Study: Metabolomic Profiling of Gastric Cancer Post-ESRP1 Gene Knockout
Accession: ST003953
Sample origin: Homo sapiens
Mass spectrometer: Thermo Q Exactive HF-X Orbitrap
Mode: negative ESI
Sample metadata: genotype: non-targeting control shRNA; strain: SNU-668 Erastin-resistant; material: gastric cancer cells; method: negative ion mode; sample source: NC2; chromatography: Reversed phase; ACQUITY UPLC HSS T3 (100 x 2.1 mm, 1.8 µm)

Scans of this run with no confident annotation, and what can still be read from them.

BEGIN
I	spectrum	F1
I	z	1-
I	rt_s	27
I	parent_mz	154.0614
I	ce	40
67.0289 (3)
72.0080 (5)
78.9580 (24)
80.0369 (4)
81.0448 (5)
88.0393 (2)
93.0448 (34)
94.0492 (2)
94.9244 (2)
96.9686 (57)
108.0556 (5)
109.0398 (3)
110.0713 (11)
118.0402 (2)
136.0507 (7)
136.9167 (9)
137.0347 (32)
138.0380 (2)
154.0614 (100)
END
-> Losses from the precursor: NH3 to 137.0347, H2O to 136.0507, CO2 to 110.0713. Ion formula C6H8N3O2-; adduct and structure open.

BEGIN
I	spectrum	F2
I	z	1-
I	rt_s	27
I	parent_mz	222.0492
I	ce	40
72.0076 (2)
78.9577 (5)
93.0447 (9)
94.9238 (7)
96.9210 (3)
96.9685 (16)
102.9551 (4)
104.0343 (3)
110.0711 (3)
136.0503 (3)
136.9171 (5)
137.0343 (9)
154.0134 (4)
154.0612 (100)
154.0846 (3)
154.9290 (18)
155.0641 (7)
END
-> [M-H+HCOONa]- of C6H9N3O2, probably histidine, NC(Cc1c[nH]cn1)C(=O)O. Class: Carboxylic acids and derivatives. Another ion of the same compound would help confirm this.

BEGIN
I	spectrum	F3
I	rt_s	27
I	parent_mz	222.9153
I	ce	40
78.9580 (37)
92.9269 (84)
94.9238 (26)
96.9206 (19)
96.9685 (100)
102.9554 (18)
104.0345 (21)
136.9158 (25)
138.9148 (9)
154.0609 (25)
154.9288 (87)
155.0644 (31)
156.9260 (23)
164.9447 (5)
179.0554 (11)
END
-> Reads as inorganic or metal-containing ion.

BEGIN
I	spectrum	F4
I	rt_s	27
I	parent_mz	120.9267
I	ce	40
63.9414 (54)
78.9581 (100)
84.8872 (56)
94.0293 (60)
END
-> Reads as inorganic or metal-containing ion.

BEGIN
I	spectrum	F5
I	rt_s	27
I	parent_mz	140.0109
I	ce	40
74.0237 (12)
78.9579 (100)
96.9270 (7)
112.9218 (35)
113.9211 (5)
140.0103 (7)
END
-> C2H7NO4P-; most likely C2H8NO4P as [M-H]-. No structure assigned. Class: Organic phosphoric acids and derivatives.
Ranked candidates for C2H8NO4P [M-H]-: Ethanolamine phosphate, NCCOP(=O)(O)O 0.31; [methoxy(methyl)amino]phosphonic acid, CON(C)P(=O)(O)O 0.05; none of these 0.64

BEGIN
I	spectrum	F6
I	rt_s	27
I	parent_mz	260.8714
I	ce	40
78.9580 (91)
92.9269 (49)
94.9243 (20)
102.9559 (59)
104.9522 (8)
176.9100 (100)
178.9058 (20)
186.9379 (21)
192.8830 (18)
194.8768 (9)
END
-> Reads as inorganic or metal-containing ion.

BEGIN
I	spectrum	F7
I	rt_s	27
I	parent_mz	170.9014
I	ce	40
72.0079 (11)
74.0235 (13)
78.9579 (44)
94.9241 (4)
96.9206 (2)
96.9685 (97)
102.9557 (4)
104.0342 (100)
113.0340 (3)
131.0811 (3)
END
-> Reads as inorganic or metal-containing ion. A better scan would help confirm this.

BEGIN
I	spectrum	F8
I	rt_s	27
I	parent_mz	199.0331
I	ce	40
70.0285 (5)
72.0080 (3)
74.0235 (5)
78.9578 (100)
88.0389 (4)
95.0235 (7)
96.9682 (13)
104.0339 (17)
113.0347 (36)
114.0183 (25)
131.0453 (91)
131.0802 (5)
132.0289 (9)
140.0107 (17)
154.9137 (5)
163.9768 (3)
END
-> Reads as inorganic or metal-containing ion. A better scan would help confirm this.

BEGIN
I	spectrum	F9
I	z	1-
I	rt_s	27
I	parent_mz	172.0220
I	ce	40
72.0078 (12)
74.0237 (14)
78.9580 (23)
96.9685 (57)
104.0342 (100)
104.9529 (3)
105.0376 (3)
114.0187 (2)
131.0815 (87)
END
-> Ion formula probably C4H7NNaO5-. Another ion of the same compound would help confirm this. Much of the strong signal is not assigned to this ion.

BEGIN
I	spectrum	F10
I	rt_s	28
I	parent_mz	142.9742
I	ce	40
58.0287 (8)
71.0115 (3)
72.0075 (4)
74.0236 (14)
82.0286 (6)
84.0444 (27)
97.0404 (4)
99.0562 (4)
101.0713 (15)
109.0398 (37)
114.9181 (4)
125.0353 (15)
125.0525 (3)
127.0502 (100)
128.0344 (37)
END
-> No confident formula. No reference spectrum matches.

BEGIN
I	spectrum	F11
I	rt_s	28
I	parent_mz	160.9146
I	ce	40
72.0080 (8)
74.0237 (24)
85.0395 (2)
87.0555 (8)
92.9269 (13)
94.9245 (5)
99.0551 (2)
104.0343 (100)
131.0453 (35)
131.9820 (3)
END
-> No confident formula. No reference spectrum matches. The spectrum may be mixed.

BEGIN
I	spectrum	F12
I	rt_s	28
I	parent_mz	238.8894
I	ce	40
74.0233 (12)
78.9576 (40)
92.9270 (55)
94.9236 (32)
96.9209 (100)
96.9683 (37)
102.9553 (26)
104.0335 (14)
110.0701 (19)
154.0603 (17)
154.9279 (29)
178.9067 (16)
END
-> Reads as inorganic or metal-containing ion. The spectrum may be mixed.

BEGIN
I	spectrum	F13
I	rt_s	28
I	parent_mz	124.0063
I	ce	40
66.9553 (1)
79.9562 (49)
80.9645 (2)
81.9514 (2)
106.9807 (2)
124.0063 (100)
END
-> Reads as inorganic or metal-containing ion. A better scan would help confirm this.

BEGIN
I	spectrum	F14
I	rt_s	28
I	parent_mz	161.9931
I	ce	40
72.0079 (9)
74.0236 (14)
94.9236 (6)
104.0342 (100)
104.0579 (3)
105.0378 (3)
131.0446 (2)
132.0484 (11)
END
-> Ion formula probably C2H6NNaO4P-. Another ion of the same compound would help confirm this. Much of the strong signal is not assigned to this ion.

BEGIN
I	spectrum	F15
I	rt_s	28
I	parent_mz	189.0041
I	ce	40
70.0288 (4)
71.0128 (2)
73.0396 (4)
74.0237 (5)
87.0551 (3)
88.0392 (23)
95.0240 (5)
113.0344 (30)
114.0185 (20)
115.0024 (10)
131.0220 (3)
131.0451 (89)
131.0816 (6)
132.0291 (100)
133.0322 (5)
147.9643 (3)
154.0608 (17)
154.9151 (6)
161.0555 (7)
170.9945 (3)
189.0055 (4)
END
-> No confident formula. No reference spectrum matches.
